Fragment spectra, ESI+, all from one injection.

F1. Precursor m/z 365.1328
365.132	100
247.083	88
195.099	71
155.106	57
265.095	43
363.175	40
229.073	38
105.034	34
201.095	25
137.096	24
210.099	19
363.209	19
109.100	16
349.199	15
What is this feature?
Best ion formula, uncertain: C20H22NaO5+. A better scan would help confirm this. Elutes at 4.2 min.

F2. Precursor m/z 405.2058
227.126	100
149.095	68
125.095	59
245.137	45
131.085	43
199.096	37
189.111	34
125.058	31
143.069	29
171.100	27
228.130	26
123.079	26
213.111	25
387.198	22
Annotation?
Mass differences fit H2O to 387.198. Elutes at 4.4 min.

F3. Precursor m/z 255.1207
149.059	100	C9H9O2+
105.035	67	C7H5O+
169.086	17	C9H13O3+ loss of C4H6O2
121.027	14	C7H5O2+
141.089	11
106.036	11
95.087	10	C7H11+
95.049	10	C6H7O+
151.075	8	C9H11O2+
155.106	7	C9H15O2+
123.079	7	C8H11O+
150.062	7
107.047	7
107.088	6
Annotation?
[M+H]+ of C13H18O5; best candidate, uncertain: 2-[2-(2-hydroxyethoxy)ethoxy]ethyl benzoate, O=C(OCCOCCOCCO)c1ccccc1. Class: Benzene and substituted derivatives. A better scan would help confirm this. Estimated probability 0.68. Elutes at 3.9 min.
Ranked candidates for C13H18O5 [M+H]+: 2-[2-(2-hydroxyethoxy)ethoxy]ethyl benzoate, O=C(OCCOCCOCCO)c1ccccc1, p=68%; other, p=32%

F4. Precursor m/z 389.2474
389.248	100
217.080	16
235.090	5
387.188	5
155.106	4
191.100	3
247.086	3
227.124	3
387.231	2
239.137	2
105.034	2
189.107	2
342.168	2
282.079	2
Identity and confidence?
Tentative formulas, best first: C19H37N2O4S+ 0.10. Elutes at 4.2 min.

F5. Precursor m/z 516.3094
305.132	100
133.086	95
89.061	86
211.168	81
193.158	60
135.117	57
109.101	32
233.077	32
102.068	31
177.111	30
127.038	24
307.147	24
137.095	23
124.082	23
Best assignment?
By mass alone: 89.061 C4H9O2+. Possible markers: 89.061 (polyethylene glycol unit). Elutes at 3.9 min.

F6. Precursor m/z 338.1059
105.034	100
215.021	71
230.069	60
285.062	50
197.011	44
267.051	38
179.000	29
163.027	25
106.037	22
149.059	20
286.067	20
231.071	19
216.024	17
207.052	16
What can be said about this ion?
Best ion formula, uncertain: C18H18NaO5+. The selected precursor is its M+1 isotope peak. Elutes at 3.7 min.

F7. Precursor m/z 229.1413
105.034	100	C7H5O+
149.059	69	C9H9O2+ loss of C3H12O2
147.116	23	C11H15+ loss of CH6O4
197.011	23
91.055	13	C7H7+
119.084	12	C9H11+
77.042	11
157.102	11	C12H13+ loss of H8O4
150.061	11
105.071	10	C8H9+
81.069	10	C6H9+
123.079	10
137.096	9	C9H13O+ loss of C3H8O3
215.023	9
What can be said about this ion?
C12H21O4+; most likely C12H20O4 as [M+H]+. No structure assigned. Estimated probability 0.87. Elutes at 4.3 min.

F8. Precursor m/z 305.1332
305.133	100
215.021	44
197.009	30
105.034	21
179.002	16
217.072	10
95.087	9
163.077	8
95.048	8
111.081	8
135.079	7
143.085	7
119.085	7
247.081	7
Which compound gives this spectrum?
Best ion formula, uncertain: C15H22NaO5+. A better scan would help confirm this. Elutes at 3.8 min.

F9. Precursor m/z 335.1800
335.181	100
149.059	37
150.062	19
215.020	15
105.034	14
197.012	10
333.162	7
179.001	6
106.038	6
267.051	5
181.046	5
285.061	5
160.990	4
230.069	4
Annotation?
Best ion formula, uncertain: C17H28NaO5+. Another ion of the same compound would help confirm this. Elutes at 3.9 min.

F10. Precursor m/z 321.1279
321.129	100	precursor
319.151	35
215.022	21
151.122	17
105.032	15
123.080	12
105.071	11	C8H9+
95.050	10	C6H7O+
267.050	9
95.086	9	C7H11+
119.086	9	C9H11+
209.115	9	C10H18NaO3+
191.104	8	C10H16NaO2+
109.064	8
What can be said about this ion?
Best ion formula, uncertain: C15H22NaO6+. A better scan would help confirm this. Estimated probability 0.73. Elutes at 4.1 min.
Ranked candidates for C15H22O6 [M+Na]+: 2-[2-[2-(2-hydroxyethoxy)ethoxy]ethoxy]ethyl benzoate, O=C(OCCOCCOCCOCCO)c1ccccc1, p=30%; other, p=70%

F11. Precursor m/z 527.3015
133.086	100	C6H13O3+
89.060	89	C4H9O2+
177.110	41
124.081	19
102.067	17
319.149	16
181.047	15
144.076	14
525.289	12
305.133	11
524.274	10
321.167	10
197.010	9	C8H5O6+
525.232	9
Best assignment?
Best ion formula, uncertain: C24H47O12+. A better scan would help confirm this. Estimated probability 0.77. Elutes at 4.0 min.
Ranked candidates for C24H46O12 [M+H]+: C#COCCOCCOCCOCCOCCOCCOCCOCCOCCOCCOCCO, p=7%; C=C(C)C(=O)OCCOCCOCCOCCOCCOCCOCCOCCOCCOCCO, p=4%; other, p=89%

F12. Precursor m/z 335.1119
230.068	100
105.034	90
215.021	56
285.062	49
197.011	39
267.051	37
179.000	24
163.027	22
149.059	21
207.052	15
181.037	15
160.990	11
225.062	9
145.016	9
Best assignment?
Reads as metal adduct ion. Estimated probability 0.52. Elutes at 3.7 min.

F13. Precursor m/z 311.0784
156.076	100	C6H10N3O2+
156.011	40	C6H6NO2S+
108.044	38	C6H6NO+
92.050	21	C6H6N+
311.079	18	precursor
245.101	12	C12H13N4O2+ loss of H2O2S
154.060	11	C6H8N3O2+
173.057	8	C6H9N2O4+
155.068	8
218.021	8
157.079	6
230.078	4
141.053	4
127.050	4
Annotation?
[M+H]+ of C12H14N4O4S; a weak lead is Sulfadimethoxine, COc1cc(NS(=O)(=O)c2ccc(N)cc2)nc(OC)n1 or something close to it. A better scan would help confirm this. Estimated probability 0.60. Elutes at 3.9 min.
Ranked candidates for C12H14N4O4S [M+H]+: Sulfadimethoxine, COc1cc(NS(=O)(=O)c2ccc(N)cc2)nc(OC)n1, p=20%; Sulfadoxine, COc1ncnc(NS(=O)(=O)c2ccc(N)cc2)c1OC, p=6%; other, p=74%

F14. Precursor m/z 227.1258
105.034	100	C7H5O+
145.100	66	C11H13+ loss of CH6O4
163.111	61	C11H15O+ loss of CH2O2 + H2O
135.116	60	C10H15+ loss of C2H4O4
149.058	57
107.086	56	C8H11+
93.070	42	C7H9+
95.086	35	C7H11+
95.051	33	C6H7O+
105.070	33	C8H9+
79.056	30	C6H7+
117.070	29	C9H9+
107.050	27	C7H7O+
81.072	27	C6H9+
What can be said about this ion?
C12H19O4+; most likely C12H18O4 as [M+H]+. No structure assigned. A better scan would help confirm this. Estimated probability 0.86. Elutes at 4.1 min.

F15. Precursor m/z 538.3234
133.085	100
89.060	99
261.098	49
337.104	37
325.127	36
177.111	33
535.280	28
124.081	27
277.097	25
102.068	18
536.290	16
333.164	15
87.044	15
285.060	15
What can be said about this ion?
By mass alone: 89.060 C4H9O2+, 87.044 C4H7O2+. Possible markers: 89.060 (polyethylene glycol unit). Elutes at 4.0 min.

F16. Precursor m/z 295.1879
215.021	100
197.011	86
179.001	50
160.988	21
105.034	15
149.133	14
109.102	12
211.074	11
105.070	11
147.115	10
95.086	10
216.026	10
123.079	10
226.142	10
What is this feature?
Best ion formula, uncertain: C17H27O4+. Some main peaks are unassigned, so the spectrum may be mixed. Elutes at 3.9 min.

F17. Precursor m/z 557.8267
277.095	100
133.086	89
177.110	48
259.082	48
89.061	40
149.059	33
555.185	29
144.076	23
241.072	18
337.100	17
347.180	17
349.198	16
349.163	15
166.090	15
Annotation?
By mass alone: 89.061 C4H9O2+. Possible markers: 89.061 (polyethylene glycol unit). Elutes at 4.0 min.

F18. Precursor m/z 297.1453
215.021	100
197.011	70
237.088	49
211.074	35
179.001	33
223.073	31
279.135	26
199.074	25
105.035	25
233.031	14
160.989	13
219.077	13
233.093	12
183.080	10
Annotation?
The ion is C19H21O3+. A better scan would help confirm this. Some main peaks are unassigned, so the spectrum may be mixed. Elutes at 3.8 min.

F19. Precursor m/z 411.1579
411.160	100	precursor
351.137	96
149.094	57	C8H14NaO+
291.117	52
131.085	41
409.250	31
231.098	26	C12H16NaO3+
409.218	21
95.050	18	C6H7O+
352.139	17
107.083	17
209.117	13
205.122	13
109.066	13	C7H9O+
Which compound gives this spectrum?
C18H28NaO9+; most likely C18H28O9 as [M+Na]+. No structure assigned. Estimated probability 0.95. Elutes at 4.4 min.

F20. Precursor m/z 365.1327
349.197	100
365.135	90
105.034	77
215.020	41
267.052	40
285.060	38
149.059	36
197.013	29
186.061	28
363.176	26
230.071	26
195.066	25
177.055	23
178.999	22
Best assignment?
Best ion formula, uncertain: C20H22NaO5+. A better scan would help confirm this. Elutes at 3.8 min.

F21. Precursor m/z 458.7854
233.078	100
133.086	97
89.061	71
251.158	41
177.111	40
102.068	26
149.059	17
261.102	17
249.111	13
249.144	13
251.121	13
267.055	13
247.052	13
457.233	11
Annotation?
By mass alone: 89.061 C4H9O2+. Possible markers: 89.061 (polyethylene glycol unit). Elutes at 3.8 min.

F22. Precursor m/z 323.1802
323.180	100
321.162	10
249.145	8	C13H22NaO3+ loss of C3H6O2
121.102	7	C9H13+
95.084	6
161.095	5
109.066	5	C7H9O+
139.074	4
215.020	4
163.113	4	C11H15O+
301.093	4
105.037	3
159.116	3
151.110	3	C8H16NaO+
What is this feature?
C16H28NaO5+; most likely C16H28O5 as [M+Na]+. No structure assigned. A better scan would help confirm this. Estimated probability 0.79. Elutes at 4.1 min.

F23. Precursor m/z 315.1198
149.059	100	C9H9O2+ (*CCOC(=O)c1ccccc1)
105.034	33	C7H5O+ benzoyl
150.062	10
107.049	4
106.037	3
What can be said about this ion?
Likely Diethylene glycol dibenzoate, O=C(OCCOCCOC(=O)c1ccccc1)c1ccccc1 (C18H18O5, [M+H]+). A better scan would help confirm this. Estimated probability 0.75. Elutes at 4.1 min.
Ranked candidates for C18H18O5 [M+H]+: Diethylene glycol dibenzoate, O=C(OCCOCCOC(=O)c1ccccc1)c1ccccc1, p=75%; other, p=25%

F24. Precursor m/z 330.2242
149.059	100	C9H9O2+
209.115	35
105.034	25	C7H5O+
125.059	16	C7H9O2+
163.110	8
150.062	7
191.105	6
127.111	6	C8H15O+
181.120	6
210.119	5
295.187	4
277.176	3
135.117	3
183.135	3
What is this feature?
C17H32NO5+; most likely C17H28O5 as [M+NH4]+. No structure assigned. A better scan would help confirm this. Estimated probability 0.75. Elutes at 4.3 min.

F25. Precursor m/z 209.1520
105.034	100	C7H5O+
149.059	45
95.050	10	C6H7O+
77.040	5	C6H5+
106.036	3
Which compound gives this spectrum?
The ion is C13H21O2+. A better scan would help confirm this. Estimated probability 0.90. Elutes at 4.1 min.

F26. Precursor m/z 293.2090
125.059	100	C7H9O2+
209.114	51
197.009	36
215.022	36
191.105	27	C12H15O2+
97.066	26	C6H9O+
149.096	21	C10H13O+
121.100	19	C9H13+
135.117	18	C10H15+
163.111	17	C11H15O+
181.123	17	C11H17O2+
246.186	15
119.085	14	C9H11+
127.111	14	C8H15O+
What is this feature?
The ion is C18H29O3+. A better scan would help confirm this. Estimated probability 0.93. Elutes at 4.3 min.

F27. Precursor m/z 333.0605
149.059	100
105.034	27	C7H5O+
150.063	14
215.022	9
333.061	5	precursor
179.001	4
197.010	3
331.205	3
106.036	3
285.064	3
230.068	2
267.054	2
133.102	2
331.151	2
Identity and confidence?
[M+Na]+ of C12H14N4O4S; best candidate, uncertain: Sulfadimethoxine, COc1cc(NS(=O)(=O)c2ccc(N)cc2)nc(OC)n1. Class: Benzene and substituted derivatives. Another ion of the same compound would help confirm this. Estimated probability 0.66. Elutes at 3.9 min.

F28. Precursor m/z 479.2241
107.049	100	C7H7O+
133.064	29	C9H9O+
187.111	29	C13H15O+
281.152	16	C19H21O2+
147.080	15	C10H11O+
108.052	9
149.060	9	C9H9O2+
161.095	7	C11H13O+
173.059	7	C11H9O2+
145.064	6	C10H9O+
131.050	5	C9H7O+
121.064	4	C8H9O+
282.155	3
299.162	3
What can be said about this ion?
[M+H]+ of C25H34O9; a weak lead is OCC1OC(OC(CCc2ccc(O)cc2)CC(O)CCc2ccc(O)cc2)C(O)C(O)C1O or something close to it. Estimated probability 0.51. Elutes at 3.6 min.
Ranked candidates for C25H34O9 [M+H]+: OCC1OC(OC(CCc2ccc(O)cc2)CC(O)CCc2ccc(O)cc2)C(O)C(O)C1O, p=24%; other, p=76%

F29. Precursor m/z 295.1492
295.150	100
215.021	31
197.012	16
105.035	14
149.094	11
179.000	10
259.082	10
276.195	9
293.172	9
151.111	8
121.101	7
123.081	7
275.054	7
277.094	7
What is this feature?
Unknown. Elutes at 4.0 min.

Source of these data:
Organism or sample type: Homo sapiens
MS platform: maXis
Preparation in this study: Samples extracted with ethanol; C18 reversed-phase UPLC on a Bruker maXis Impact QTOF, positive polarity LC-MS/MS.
Run details: material: oral cavity swab; clinical group: healthy late preterm infant; method: C18 RP-UPLC maXis Impact positive mode
Keywords: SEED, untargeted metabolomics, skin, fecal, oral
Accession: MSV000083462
